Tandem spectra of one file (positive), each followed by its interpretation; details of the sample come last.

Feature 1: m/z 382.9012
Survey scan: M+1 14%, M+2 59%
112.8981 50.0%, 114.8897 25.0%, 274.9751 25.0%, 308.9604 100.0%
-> Likely inorganic or metal-containing ion. Estimated probability 0.65. Elutes at 245 s.

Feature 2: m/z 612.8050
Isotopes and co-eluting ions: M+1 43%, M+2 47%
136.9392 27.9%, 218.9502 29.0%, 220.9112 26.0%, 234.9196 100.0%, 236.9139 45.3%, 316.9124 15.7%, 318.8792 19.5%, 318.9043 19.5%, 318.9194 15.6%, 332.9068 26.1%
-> Likely inorganic or metal-containing ion. Estimated probability 0.65. Elutes at 259 s.

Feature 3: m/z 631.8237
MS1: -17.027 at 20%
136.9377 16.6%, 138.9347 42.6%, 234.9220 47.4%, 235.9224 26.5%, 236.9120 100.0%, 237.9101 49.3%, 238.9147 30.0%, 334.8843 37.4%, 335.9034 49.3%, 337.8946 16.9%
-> Likely inorganic or metal-containing ion. Estimated probability 0.65. Elutes at 260 s.

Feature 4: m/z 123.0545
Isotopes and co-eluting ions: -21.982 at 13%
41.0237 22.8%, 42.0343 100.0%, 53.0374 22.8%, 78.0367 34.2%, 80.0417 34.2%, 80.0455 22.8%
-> Best ion formula, uncertain: C6H7N2O+. Estimated probability 0.70. Elutes at 228 s.
Possible structures for C6H6N2O [M+H]+ (probability): 25% Nicotinamide, NC(=O)c1cccnc1; 75% something else
Peaks: m/z 53.0374 C4H5+ (loss of C2H2N2O); m/z 42.0343 C2H4N+ (loss of C4H3NO)

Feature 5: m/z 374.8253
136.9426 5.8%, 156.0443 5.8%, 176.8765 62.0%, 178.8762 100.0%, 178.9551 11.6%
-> Likely inorganic or metal-containing ion. Estimated probability 0.65. Elutes at 262 s.

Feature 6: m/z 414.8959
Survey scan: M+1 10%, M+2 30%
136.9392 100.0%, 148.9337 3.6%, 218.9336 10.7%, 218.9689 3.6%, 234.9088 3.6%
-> Likely inorganic or metal-containing ion. Estimated probability 0.65. Elutes at 259 s.

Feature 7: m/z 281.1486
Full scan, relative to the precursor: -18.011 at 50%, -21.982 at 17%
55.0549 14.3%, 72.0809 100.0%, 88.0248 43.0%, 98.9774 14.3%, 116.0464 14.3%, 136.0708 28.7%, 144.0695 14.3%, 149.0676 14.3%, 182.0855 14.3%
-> [M+H]+ of C14H20N2O4; probably Val-Tyr, CC(C)C(N)C(=O)NC(Cc1ccc(O)cc1)C(=O)O or a near isomer. Estimated probability 0.82. Elutes at 230 s.
Possible structures for C14H20N2O4 [M+H]+ (probability): 82% Val-Tyr, CC(C)C(N)C(=O)NC(Cc1ccc(O)cc1)C(=O)O; 18% something else
Peaks: m/z 72.0809 C4H10N+; m/z 55.0549 C4H7+

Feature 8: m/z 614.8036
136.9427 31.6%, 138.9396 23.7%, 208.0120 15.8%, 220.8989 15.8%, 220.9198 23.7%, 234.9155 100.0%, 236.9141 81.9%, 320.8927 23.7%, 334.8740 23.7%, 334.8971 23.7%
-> Likely inorganic or metal-containing ion. Estimated probability 0.65. Elutes at 260 s.

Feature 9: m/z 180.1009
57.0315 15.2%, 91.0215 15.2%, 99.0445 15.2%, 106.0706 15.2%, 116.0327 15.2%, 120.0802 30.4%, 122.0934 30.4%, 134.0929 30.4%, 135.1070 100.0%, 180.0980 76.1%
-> Neutral losses: C2H4O2 to 120.0802. The spectrum may be mixed. Elutes at 244 s.

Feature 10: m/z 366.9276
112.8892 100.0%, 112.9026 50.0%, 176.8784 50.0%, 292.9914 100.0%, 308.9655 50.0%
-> Likely inorganic or metal-containing ion. Estimated probability 0.65. The spectrum may be mixed. Elutes at 246 s.

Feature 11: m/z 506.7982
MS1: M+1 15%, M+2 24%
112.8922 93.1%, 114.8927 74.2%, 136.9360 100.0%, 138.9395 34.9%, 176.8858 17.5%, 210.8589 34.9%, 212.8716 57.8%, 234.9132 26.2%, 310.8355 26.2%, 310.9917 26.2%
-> Likely inorganic or metal-containing ion. Estimated probability 0.65. Elutes at 262 s.

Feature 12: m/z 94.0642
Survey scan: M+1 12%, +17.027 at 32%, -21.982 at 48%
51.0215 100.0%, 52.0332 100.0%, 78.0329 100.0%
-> Best ion formula, uncertain: C6H8N+. Possibly formed in the source. Estimated probability 0.84. Elutes at 230 s.
Peaks: m/z 78.0329 C5H4N+ (loss of CH4); m/z 51.0215 C4H3+ (loss of C2H5N)

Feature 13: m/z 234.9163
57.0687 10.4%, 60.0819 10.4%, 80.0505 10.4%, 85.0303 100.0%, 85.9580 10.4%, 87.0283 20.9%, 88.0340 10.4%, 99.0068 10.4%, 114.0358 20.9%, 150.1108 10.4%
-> Not annotated. The spectrum may be mixed. Elutes at 246 s.

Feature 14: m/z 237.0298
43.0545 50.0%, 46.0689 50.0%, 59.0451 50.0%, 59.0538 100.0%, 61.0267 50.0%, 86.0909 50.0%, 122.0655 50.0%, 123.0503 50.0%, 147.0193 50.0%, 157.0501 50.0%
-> Best ion formula, uncertain: C8H10N2NaO3S+. This ion alone may not settle the call. Some main peaks are unassigned, so the spectrum may be mixed. Elutes at 228 s.

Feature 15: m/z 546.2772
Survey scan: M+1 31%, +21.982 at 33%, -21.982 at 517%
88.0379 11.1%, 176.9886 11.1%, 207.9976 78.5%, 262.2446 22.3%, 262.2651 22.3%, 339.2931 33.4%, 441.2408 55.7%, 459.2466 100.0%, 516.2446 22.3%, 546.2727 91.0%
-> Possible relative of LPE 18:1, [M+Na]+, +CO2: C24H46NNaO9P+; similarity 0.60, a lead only. Small ions: 88.0379 C3H6NO2+. Elutes at 236 s.

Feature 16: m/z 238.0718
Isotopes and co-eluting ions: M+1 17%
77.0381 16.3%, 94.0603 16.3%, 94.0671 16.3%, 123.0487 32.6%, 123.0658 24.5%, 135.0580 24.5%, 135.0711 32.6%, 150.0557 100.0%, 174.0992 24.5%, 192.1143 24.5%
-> Tentative formulas, best first: C8H16NO5S+ (52% of fragment height). Elutes at 228 s.

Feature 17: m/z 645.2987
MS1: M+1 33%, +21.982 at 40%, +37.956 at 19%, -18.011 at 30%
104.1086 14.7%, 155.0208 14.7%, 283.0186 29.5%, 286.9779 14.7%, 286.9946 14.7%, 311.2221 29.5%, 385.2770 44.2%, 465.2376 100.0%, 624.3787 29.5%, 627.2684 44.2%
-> Tentative formulas, best first: C33H45N2O11+ (88% of fragment height). Neutral losses: C6H12O6 to 465.2376. Elutes at 240 s.

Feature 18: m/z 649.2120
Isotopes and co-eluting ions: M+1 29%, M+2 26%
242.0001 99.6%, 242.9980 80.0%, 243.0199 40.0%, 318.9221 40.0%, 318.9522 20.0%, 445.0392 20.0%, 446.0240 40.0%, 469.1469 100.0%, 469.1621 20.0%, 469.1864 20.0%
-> Neutral losses: C6H12O6 to 469.1469. Elutes at 247 s.

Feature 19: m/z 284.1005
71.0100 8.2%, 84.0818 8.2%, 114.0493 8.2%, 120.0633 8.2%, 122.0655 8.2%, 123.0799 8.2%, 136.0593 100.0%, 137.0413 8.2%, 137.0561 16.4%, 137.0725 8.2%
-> Ion C10H14N5O5+, likely [M+H]+ of C10H13N5O5; structure open. This scan alone may not settle the call. Estimated probability 0.86. Elutes at 229 s.
Possible structures for C10H13N5O5 [M+H]+ (probability): 10% 2-(6-aminopurin-9-yl)-5-(hydroxymethyl)oxolane-2,3,4-triol, Nc1ncnc2c1ncn2C1(O)OC(CO)C(O)C1O; 3% 2-(6-aminopurin-9-yl)-5-(hydroxymethyl)oxolane-3,3,4-triol, Nc1ncnc2c1ncn2C1OC(CO)C(O)C1(O)O; 87% something else
Peaks: m/z 137.0561 C3H9N2O4+ (loss of C7H5N3O); m/z 136.0593 C4H10NO4+ (loss of C6H4N4O); m/z 84.0818 C5H10N+

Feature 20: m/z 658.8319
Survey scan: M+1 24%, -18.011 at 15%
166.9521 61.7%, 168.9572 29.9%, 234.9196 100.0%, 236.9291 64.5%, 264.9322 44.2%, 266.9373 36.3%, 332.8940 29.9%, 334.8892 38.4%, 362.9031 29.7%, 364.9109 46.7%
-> Likely inorganic or metal-containing ion. Estimated probability 0.65. Elutes at 261 s.

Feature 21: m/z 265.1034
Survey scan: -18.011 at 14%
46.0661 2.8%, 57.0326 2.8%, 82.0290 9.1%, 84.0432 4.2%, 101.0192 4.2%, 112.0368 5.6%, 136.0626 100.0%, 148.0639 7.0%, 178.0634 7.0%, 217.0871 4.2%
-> Neutral losses: C5H7NO3 to 136.0626. Small ions: 82.0290 C4H4NO+. Elutes at 228 s.

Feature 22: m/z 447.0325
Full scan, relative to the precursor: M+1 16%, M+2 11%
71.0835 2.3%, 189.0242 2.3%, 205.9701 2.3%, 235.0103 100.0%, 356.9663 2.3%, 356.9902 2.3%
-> Tentative formulas, best first: C16H16O13P+ (91% of fragment height). Elutes at 233 s.

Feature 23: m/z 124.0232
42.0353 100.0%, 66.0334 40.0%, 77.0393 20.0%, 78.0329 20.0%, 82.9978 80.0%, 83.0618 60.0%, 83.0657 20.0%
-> Small ions: 77.0393 C6H5+. The spectrum may be mixed. Elutes at 228 s.

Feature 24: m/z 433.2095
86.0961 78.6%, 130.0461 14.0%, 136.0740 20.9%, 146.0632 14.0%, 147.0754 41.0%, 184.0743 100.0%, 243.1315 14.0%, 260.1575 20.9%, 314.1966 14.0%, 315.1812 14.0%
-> Small ions: 147.0754 C5H11N2O3+, 86.0961 C5H12N+. The spectrum may be mixed. Elutes at 227 s.

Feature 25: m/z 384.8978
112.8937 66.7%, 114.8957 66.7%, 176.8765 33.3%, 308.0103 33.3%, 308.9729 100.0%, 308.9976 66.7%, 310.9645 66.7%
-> Likely inorganic or metal-containing ion. Estimated probability 0.65. The spectrum may be mixed. Elutes at 246 s.

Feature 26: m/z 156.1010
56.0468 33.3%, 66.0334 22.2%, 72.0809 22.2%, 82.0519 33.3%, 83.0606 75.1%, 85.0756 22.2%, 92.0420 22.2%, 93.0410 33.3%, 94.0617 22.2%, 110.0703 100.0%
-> Small ions: 85.0756 C4H9N2+, 83.0606 C4H7N2+, 72.0809 C4H10N+. The spectrum may be mixed. Elutes at 230 s.

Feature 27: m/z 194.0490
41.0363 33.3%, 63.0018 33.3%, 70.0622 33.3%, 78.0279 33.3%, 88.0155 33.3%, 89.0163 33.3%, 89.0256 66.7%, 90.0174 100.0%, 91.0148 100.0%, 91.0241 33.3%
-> Best ion formula, uncertain: C6H12NO4S+. This ion alone may not settle the call. Some main peaks are unassigned, so the spectrum may be mixed. The spectrum may be mixed. Elutes at 234 s.

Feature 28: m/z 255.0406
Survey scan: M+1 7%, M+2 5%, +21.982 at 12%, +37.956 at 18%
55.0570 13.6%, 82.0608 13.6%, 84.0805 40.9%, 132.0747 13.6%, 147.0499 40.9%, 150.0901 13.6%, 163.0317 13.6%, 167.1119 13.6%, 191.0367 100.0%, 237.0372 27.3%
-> Best ion formula, uncertain: C8H12N2NaO4S+. This ion alone may not settle the call. Elutes at 243 s.

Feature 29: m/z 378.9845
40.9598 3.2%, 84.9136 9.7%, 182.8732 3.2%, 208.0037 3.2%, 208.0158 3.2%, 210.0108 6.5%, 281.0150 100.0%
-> Tentative formulas, best first: C14H12BrN4O2S+ (71% of fragment height). Elutes at 251 s.

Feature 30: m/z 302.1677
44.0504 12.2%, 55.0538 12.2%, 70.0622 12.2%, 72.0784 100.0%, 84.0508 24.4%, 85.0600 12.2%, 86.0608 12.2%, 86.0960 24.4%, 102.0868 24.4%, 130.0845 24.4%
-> Small ions: 86.0960 C5H12N+, 86.0608 C4H8NO+, 55.0538 C4H7+, 44.0504 C2H6N+. The spectrum may be mixed. Elutes at 234 s.

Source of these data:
Organism or sample type: Homo sapiens
Acquired on: ABI Sciex 6600 TripleTOF
Strain: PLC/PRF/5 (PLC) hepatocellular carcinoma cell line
Material: Cultured cells
Genotype: circLARP2 knockout
Sample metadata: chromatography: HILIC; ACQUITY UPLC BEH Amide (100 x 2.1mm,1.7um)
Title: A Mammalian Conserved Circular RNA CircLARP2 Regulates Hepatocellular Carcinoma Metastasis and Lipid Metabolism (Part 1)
